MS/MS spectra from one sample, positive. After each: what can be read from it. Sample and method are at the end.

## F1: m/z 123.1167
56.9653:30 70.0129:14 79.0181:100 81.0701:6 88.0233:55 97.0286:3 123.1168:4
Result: Best ion formula, uncertain: C9H15+. Much of the strong signal is not assigned to this ion. RT = 2.0 min

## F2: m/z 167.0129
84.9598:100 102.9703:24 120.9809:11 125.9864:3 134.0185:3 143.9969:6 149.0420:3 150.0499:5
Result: Reads as inorganic or metal-containing ion. (p = 0.80). RT = 2.0 min

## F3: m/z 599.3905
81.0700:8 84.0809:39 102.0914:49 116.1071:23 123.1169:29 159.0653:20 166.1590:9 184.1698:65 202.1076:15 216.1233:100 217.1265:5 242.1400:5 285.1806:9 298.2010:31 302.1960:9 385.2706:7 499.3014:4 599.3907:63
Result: Best ion formula, uncertain: C31H55N2O9+. (p = 0.67). RT = 2.0 min.
Fragment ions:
m/z 81.0700 C6H9+
m/z 84.0809 C5H10N+
m/z 102.0914 C5H12NO+
m/z 116.1071 C6H14NO+
m/z 123.1169 C9H15+
m/z 159.0653 C7H11O4+
m/z 166.1590 C11H20N+
m/z 184.1698 C11H22NO+
m/z 202.1076 C9H16NO4+
m/z 216.1233 C10H18NO4+
m/z 242.1400 C12H20NO4+
m/z 285.1806 C14H25N2O4+
m/z 298.2010 C16H28NO4+
m/z 302.1960 C15H28NO5+
m/z 385.2706 C20H37N2O5+
m/z 499.3014 C25H43N2O8+ (loss of C6H12O)
m/z 599.3907 C31H55N2O9+ (precursor)

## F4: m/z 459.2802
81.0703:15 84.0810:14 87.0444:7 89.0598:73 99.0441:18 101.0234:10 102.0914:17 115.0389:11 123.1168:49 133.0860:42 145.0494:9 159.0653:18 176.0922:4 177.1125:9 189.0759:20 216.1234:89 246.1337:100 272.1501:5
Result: Fragments with one fitting formula: 133.0860 C6H13O3+, 123.1168 C9H15+, 115.0389 C5H7O3+, 101.0234 C4H5O3+, 99.0441 C5H7O2+, 89.0598 C4H9O2+, 87.0444 C4H7O2+, 84.0810 C5H10N+, 81.0703 C6H9+. Often a marker: 133.0860 (polyethylene glycol unit), 89.0598 (polyethylene glycol unit); isomers are possible. RT = 2.0 min

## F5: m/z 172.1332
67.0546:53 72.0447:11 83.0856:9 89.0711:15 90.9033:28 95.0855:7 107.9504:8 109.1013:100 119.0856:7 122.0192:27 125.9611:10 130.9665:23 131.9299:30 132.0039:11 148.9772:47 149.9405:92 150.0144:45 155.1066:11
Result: The ion is C9H18NO2+. A better scan would help confirm this. RT = 2.0 min

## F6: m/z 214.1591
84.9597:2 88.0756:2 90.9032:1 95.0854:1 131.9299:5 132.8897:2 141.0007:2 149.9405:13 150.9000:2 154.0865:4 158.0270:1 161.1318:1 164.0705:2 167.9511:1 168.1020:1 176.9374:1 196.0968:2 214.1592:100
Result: Best ion formula, uncertain: C15H20N+. This ion alone may not settle the call. RT = 2.0 min

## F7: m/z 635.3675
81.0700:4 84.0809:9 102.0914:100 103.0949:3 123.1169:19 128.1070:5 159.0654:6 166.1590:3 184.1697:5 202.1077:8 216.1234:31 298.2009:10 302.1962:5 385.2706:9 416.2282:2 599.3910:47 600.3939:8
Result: Mass differences fit HCl to 599.3910. Fragments with one fitting formula: 123.1169 C9H15+, 102.0914 C5H12NO+, 84.0809 C5H10N+. RT = 2.0 min

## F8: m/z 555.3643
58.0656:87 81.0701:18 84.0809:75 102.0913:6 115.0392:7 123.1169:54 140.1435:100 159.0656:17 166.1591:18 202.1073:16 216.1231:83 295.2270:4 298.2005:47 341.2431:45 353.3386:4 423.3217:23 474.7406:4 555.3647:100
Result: Ion C29H51N2O8+, likely [M+H]+ of C29H50N2O8; structure open. (p = 0.89). RT = 2.0 min.
Fragment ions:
m/z 58.0656 C3H8N+
m/z 81.0701 C6H9+
m/z 84.0809 C5H10N+
m/z 102.0913 C5H12NO+
m/z 115.0392 C5H7O3+
m/z 123.1169 C9H15+
m/z 140.1435 C9H18N+
m/z 159.0656 C7H11O4+
m/z 166.1591 C11H20N+
m/z 202.1073 C9H16NO4+
m/z 216.1231 C10H18NO4+
m/z 298.2005 C16H28NO4+
m/z 341.2431 C18H33N2O4+
m/z 423.3217 C24H43N2O4+ (loss of C5H8O4)
m/z 555.3647 C29H51N2O8+ (precursor)

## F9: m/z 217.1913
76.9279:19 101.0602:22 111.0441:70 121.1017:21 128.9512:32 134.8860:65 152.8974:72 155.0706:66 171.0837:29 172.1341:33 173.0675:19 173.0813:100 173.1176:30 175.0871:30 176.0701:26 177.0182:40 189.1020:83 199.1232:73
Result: The ion is C11H25N2O2+. A better scan would help confirm this. RT = 2.0 min

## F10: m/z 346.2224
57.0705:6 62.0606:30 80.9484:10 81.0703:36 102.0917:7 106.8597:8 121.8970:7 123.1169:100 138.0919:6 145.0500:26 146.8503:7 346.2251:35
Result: Ion C17H32NO6+, likely [M+H]+ of C17H31NO6; structure open. (p = 0.72). RT = 2.0 min.
Ranked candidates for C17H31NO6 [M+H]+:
CC1(C)CC(OC(=O)CCC(=O)OCCO)CC(C)(C)N1CCO (in silico) 14%
other 86%
Fragment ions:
m/z 57.0705 C4H9+
m/z 62.0606 C2H8NO+
m/z 81.0703 C6H9+
m/z 102.0917 C5H12NO+
m/z 123.1169 C9H15+
m/z 138.0919 C8H12NO+
m/z 145.0500 C6H9O4+
m/z 346.2251 C17H32NO6+ (precursor)

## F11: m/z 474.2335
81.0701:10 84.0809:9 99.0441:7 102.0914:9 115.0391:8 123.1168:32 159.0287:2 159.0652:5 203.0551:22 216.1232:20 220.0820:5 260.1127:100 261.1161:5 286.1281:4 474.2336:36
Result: Best ion formula, uncertain: C22H36NO10+. (p = 0.70). RT = 2.0 min.
Fragment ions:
m/z 81.0701 C6H9+
m/z 84.0809 C5H10N+
m/z 99.0441 C5H7O2+
m/z 102.0914 C5H12NO+
m/z 115.0391 C5H7O3+
m/z 123.1168 C9H15+
m/z 159.0652 C7H11O4+
m/z 203.0551 C8H11O6+
m/z 216.1232 C10H18NO4+
m/z 220.0820 C8H14NO6+
m/z 260.1127 C11H18NO6+
m/z 474.2336 C22H36NO10+ (precursor)

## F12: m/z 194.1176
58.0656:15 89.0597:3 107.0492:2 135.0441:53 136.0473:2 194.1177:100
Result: Ion C11H16NO2+, likely [M]+ of C11H16NO2; structure open. (p = 0.88). RT = 2.1 min.
Ranked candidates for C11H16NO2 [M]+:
(4-carboxyphenyl)methyl-trimethylazanium, C[N+](C)(C)Cc1ccc(C(=O)O)cc1 57%
(3-carboxyphenyl)methyl-trimethylazanium, C[N+](C)(C)Cc1cccc(C(=O)O)c1 6%
other 37%
Fragment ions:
m/z 58.0656 C3H8N+ (loss of C8H8O2)
m/z 107.0492 C7H7O+ (loss of C4H9NO)
m/z 135.0441 C8H7O2+ (loss of C3H9N)
m/z 194.1177 C11H16NO2+ (precursor)

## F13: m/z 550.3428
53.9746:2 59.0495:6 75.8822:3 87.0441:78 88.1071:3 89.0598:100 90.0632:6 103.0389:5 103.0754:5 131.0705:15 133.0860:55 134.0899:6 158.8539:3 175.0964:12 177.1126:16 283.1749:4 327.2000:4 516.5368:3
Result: Ion C23H52NO13+, likely [M+NH4]+ of C23H48O13; structure open. (p = 0.87). RT = 2.1 min.
Fragment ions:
m/z 59.0495 C3H7O+
m/z 87.0441 C4H7O2+
m/z 89.0598 C4H9O2+
m/z 103.0389 C4H7O3+
m/z 103.0754 C5H11O2+
m/z 131.0705 C6H11O3+
m/z 133.0860 C6H13O3+
m/z 175.0964 C8H15O4+
m/z 177.1126 C8H17O4+
m/z 283.1749 C12H27O7+

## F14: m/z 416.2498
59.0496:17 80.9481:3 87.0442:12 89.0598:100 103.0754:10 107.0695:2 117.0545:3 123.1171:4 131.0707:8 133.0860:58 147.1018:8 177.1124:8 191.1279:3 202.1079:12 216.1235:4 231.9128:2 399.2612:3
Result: Ion C17H38NO10+, likely [M+NH4]+ of C17H34O10; structure open. (p = 0.74). RT = 2.1 min.
Ranked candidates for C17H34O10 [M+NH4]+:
COC(=O)COCCOCCOCCOCCOCCOCCOCCO 23%
O=C(O)CCOCCOCCOCCOCCOCCOCCOCCO 20%
other 57%
Fragment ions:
m/z 59.0496 C3H7O+
m/z 87.0442 C4H7O2+
m/z 89.0598 C4H9O2+
m/z 103.0754 C5H11O2+
m/z 123.1171 C9H15+
m/z 131.0707 C6H11O3+
m/z 133.0860 C6H13O3+
m/z 147.1018 C7H15O3+
m/z 177.1124 C8H17O4+
m/z 202.1079 C9H16NO4+
m/z 216.1235 C10H18NO4+

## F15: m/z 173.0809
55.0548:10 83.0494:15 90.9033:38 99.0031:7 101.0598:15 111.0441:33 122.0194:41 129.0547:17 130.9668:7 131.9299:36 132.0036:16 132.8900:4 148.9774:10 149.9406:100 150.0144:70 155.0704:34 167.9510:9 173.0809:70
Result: The ion is C8H13O4+. May be an in-source fragment. Much of the strong signal is not assigned to this ion. RT = 2.1 min

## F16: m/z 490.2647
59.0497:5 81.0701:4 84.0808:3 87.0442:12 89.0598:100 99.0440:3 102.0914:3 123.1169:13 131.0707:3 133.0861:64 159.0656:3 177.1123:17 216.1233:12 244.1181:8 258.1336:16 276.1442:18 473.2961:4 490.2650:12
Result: Best ion formula, uncertain: C23H40NO10+. (p = 0.82). RT = 2.1 min.
Fragment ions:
m/z 59.0497 C3H7O+
m/z 81.0701 C6H9+
m/z 87.0442 C4H7O2+
m/z 89.0598 C4H9O2+
m/z 123.1169 C9H15+
m/z 133.0861 C6H13O3+
m/z 177.1123 C8H17O4+
m/z 216.1233 C10H18NO4+
m/z 244.1181 C11H18NO5+
m/z 258.1336 C12H20NO5+
m/z 276.1442 C12H22NO6+
m/z 490.2650 C23H40NO10+ (precursor)

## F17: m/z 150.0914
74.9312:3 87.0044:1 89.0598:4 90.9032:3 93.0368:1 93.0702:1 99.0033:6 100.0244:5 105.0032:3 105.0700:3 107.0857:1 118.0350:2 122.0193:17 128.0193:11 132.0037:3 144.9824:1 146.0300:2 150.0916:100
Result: The ion is C9H12NO+. A better scan would help confirm this. RT = 2.1 min

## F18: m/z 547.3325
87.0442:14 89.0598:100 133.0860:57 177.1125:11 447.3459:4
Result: [M+H]+ of C24H50O13, probably dodecaethylene glycol, OCCOCCOCCOCCOCCOCCOCCOCCOCCOCCOCCOCCO. (p = 0.84). RT = 2.1 min.
Ranked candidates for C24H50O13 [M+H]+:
dodecaethylene glycol, OCCOCCOCCOCCOCCOCCOCCOCCOCCOCCOCCOCCO 84%
other 16%
Fragment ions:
m/z 87.0442 C4H7O2+
m/z 89.0598 C4H9O2+ (piece *CCOCCO)
m/z 133.0860 C6H13O3+ (piece *CCOCCOCCO)
m/z 177.1125 C8H17O4+ (piece *CCOCCOCCOCCO)

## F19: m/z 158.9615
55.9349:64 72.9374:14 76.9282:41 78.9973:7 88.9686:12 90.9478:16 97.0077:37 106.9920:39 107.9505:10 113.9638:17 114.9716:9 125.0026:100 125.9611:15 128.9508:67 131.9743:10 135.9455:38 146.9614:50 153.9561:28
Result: Reads as inorganic or metal-containing ion. (p = 0.80). RT = 2.1 min

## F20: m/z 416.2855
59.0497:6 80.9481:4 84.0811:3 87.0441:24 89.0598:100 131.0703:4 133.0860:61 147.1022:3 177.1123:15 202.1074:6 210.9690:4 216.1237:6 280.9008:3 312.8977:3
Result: Ion C18H42NO9+, likely [M+NH4]+ of C18H38O9; structure open. Class: Organooxygen compounds. (p = 0.79). RT = 2.1 min.
Ranked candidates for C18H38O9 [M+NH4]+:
3,6,9,12,15,18,21,24-octaoxahexacosan-1-ol, CCOCCOCCOCCOCCOCCOCCOCCOCCO 41%
other 59%
Fragment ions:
m/z 59.0497 C3H7O+
m/z 87.0441 C4H7O2+
m/z 89.0598 C4H9O2+
m/z 131.0703 C6H11O3+
m/z 133.0860 C6H13O3+
m/z 177.1123 C8H17O4+
m/z 202.1074 C9H16NO4+
m/z 216.1237 C10H18NO4+

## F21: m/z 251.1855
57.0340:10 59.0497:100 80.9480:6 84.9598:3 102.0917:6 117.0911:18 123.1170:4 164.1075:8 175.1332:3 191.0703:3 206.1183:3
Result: Tentatively Tetrapropylene glycol, CC(O)COC(C)COC(C)COC(C)CO (C12H26O5, [M+H]+). Class: Organooxygen compounds. (p = 0.51). RT = 2.1 min.
Ranked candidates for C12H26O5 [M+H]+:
Tetrapropylene glycol, CC(O)COC(C)COC(C)COC(C)CO 51%
CC(O)COCC(C)OC(C)COCC(C)O 7%
1-[2-[2-(2-hydroxypropoxy)propoxy]propoxy]propan-2-ol, CC(O)COCC(C)OCC(C)OCC(C)O 6%
3-[3-[3-(3-hydroxypropoxy)propoxy]propoxy]propan-1-ol, OCCCOCCCOCCCOCCCO 4%
other 32%
Fragment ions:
m/z 57.0340 C3H5O+ (loss of C9H22O4)
m/z 59.0497 C3H7O+ (loss of C9H20O4)
m/z 117.0911 C6H13O2+ (loss of C6H14O3)
m/z 123.1170 C9H15+ (loss of C3H12O5)

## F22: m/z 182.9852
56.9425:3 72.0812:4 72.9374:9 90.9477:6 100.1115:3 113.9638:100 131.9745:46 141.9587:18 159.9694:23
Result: Reads as inorganic or metal-containing ion. (p = 0.80). RT = 2.1 min

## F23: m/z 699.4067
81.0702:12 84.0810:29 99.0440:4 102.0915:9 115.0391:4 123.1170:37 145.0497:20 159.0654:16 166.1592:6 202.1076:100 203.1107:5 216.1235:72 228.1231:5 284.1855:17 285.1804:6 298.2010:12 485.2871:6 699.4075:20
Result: Best ion formula, uncertain: C36H55N6O8+. This ion alone may not settle the call. (p = 0.59). RT = 2.2 min.
Fragment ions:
m/z 81.0702 C6H9+
m/z 84.0810 C5H10N+
m/z 99.0440 C5H7O2+
m/z 102.0915 C5H12NO+
m/z 115.0391 C5H7O3+
m/z 123.1170 C9H15+
m/z 145.0497 C6H9O4+
m/z 159.0654 C7H11O4+
m/z 166.1592 C11H20N+
m/z 202.1076 C9H16NO4+
m/z 216.1235 C10H18NO4+
m/z 228.1231 C11H18NO4+
m/z 284.1855 C15H26NO4+
m/z 285.1804 C14H25N2O4+
m/z 298.2010 C16H28NO4+
m/z 699.4075 C36H55N6O8+ (precursor)

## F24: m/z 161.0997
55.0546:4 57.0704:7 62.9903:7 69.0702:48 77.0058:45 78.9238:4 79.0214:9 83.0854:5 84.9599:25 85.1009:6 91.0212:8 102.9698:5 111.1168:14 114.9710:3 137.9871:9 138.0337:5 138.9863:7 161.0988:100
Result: Ion C8H17OS+, likely [M+H]+ of C8H16OS; structure open. (p = 0.79). RT = 2.2 min.
Ranked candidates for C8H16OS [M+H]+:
1-sulfinyloctane, CCCCCCCC=S=O 42%
other 58%
Fragment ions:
m/z 55.0546 C4H7+ (loss of C4H10OS)
m/z 57.0704 C4H9+ (loss of C4H8OS)
m/z 62.9903 CH3OS+ (loss of C7H14)
m/z 69.0702 C5H9+ (loss of C3H8OS)
m/z 77.0058 C2H5OS+ (loss of C6H12)
m/z 79.0214 C2H7OS+ (loss of C6H10)
m/z 83.0854 C6H11+ (loss of C2H6OS)
m/z 85.1009 C6H13+ (loss of C2H4OS)
m/z 91.0212 C3H7OS+ (loss of C5H10)
m/z 111.1168 C8H15+ (loss of H2OS)
m/z 161.0988 C8H17OS+ (precursor)

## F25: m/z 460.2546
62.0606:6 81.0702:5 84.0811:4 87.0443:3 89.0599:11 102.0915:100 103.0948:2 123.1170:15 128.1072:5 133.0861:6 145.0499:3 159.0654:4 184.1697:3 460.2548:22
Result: Best ion formula, uncertain: C22H38NO9+. A better scan would help confirm this. (p = 0.72). RT = 2.2 min.
Ranked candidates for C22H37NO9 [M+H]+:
COC(=O)CCC(=O)OC1CC(C)(C)N(CCOC(=O)CCC(=O)OCCO)C(C)(C)C1 (in silico) 13%
other 87%
Fragment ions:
m/z 62.0606 C2H8NO+
m/z 81.0702 C6H9+
m/z 84.0811 C5H10N+
m/z 89.0599 C4H9O2+
m/z 102.0915 C5H12NO+
m/z 123.1170 C9H15+
m/z 128.1072 C7H14NO+
m/z 133.0861 C6H13O3+
m/z 460.2548 C22H38NO9+ (precursor)

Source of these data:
Source given for the study: environmental samples
Acquired on: Q Exactive
Preparation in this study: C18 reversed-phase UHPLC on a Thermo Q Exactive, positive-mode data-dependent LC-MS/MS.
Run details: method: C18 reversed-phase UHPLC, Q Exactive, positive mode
Data set: EMP 500 Metabolomics
Repository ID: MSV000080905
